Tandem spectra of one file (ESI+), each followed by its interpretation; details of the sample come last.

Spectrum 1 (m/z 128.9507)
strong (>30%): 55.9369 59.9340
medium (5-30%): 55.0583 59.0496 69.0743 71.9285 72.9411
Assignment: Likely inorganic or metal-containing ion. Retention time: 31.3 min.

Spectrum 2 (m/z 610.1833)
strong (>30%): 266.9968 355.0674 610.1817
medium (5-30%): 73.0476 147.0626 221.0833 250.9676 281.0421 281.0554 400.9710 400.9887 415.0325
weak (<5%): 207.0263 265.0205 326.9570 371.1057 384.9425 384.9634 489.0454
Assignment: Likely siloxane background ion. Retention time: 31.3 min.

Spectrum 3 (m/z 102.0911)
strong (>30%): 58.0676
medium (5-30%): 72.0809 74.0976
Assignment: Best ion formula, uncertain: C5H12NO+. The call may need more than this one scan. Much of the strong signal is not assigned to this ion. Retention time: 31.3 min.

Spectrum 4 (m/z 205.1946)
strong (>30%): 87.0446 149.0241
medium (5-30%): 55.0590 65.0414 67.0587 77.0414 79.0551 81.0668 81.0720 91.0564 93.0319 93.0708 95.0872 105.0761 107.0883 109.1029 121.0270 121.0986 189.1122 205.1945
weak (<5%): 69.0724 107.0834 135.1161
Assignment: Best ion formula, uncertain: C15H25+. The call may need more than this one scan. Much of the strong signal is not assigned to this ion. Retention time: 31.3 min.

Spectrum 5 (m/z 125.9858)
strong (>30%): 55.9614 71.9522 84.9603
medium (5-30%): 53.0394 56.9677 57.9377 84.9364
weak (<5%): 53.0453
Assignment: Likely inorganic or metal-containing ion. Retention time: 31.4 min.

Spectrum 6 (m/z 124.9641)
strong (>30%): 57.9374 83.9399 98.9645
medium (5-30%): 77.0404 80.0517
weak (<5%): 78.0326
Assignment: Likely inorganic or metal-containing ion. Retention time: 31.4 min.

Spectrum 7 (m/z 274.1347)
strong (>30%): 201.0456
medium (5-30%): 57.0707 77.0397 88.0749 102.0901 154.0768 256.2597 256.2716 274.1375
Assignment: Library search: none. Ranked ion formulas (unconfirmed): C17H21ClN+ (score 0.79, explains 55%); C18H16N3+ (score 0.09, explains 55%). The first would be C17H20ClN as [M+H]+. Assuming C17H21ClN+: fragments: 201.0456 C13H10Cl+, 77.0397 C6H5+, 57.0707 C4H9+. Retention time: 31.4 min.

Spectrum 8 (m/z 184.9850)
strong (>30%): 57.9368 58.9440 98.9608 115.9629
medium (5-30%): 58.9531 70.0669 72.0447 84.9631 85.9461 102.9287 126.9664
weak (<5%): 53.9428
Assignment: Likely inorganic or metal-containing ion. Retention time: 31.4 min.

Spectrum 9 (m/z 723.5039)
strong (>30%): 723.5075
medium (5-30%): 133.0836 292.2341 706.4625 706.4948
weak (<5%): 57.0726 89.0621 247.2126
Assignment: Best ion formula, uncertain: C37H72NO12+. What was isolated is the M+1 isotope of that ion. Retention time: 31.6 min.

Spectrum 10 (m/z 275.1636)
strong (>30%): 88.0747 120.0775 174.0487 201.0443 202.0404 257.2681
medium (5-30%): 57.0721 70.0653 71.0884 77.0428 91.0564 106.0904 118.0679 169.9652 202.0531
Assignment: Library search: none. No confident formula. Fragments with one fitting formula: 88.0747 C4H10NO+, 70.0653 C4H8N+. Retention time: 31.7 min.

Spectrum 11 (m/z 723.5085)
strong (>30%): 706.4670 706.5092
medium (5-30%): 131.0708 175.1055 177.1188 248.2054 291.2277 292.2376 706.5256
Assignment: Best ion formula, uncertain: C37H72NO12+. What was isolated is the M+1 isotope of that ion. Retention time: 31.7 min.

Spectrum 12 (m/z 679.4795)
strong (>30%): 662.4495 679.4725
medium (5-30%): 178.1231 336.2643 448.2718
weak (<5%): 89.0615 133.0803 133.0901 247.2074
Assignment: Best ion formula, uncertain: C35H68NO11+. What was isolated is the M+1 isotope of that ion. Retention time: 31.7 min.

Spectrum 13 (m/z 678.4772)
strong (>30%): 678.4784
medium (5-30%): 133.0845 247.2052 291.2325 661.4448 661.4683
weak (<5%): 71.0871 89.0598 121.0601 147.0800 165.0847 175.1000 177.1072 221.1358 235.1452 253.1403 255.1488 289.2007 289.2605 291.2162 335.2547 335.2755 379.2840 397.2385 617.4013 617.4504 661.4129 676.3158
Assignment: Best ion formula, uncertain: C35H68NO11+. Retention time: 31.7 min.

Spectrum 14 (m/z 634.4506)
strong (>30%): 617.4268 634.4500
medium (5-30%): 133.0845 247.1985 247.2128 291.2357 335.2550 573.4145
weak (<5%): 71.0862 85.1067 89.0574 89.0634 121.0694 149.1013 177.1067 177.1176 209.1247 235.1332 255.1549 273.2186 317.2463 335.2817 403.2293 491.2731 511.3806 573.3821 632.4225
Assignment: [M+NH4]+ of C33H60O10; best candidate, uncertain: Nonoxynol-9, CCCCCCCCCc1ccc(OCCOCCOCCOCCOCCOCCOCCOCCOCCO)cc1. A better scan would help confirm this. Retention time: 31.7 min.
Fragment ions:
617.4268 C33H61O10+ (NH3 lost)
634.4500 C33H64NO10+ (precursor)
Structure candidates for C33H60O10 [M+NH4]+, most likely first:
Nonoxynol-9, CCCCCCCCCc1ccc(OCCOCCOCCOCCOCCOCCOCCOCCOCCO)cc1 (0.58)
none of these (0.42)

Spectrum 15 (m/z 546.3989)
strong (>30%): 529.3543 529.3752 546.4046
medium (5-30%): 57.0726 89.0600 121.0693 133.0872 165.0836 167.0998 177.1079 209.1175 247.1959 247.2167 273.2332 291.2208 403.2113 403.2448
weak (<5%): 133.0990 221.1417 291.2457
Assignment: Composition C29H56NO8+; not identified further. A better scan would help confirm this. Retention time: 31.8 min.

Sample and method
Source given for the study: vinegar
Mass spectrometer: Agilent 5977B,  TripleTOF5600
Material: commercial vinegar
Data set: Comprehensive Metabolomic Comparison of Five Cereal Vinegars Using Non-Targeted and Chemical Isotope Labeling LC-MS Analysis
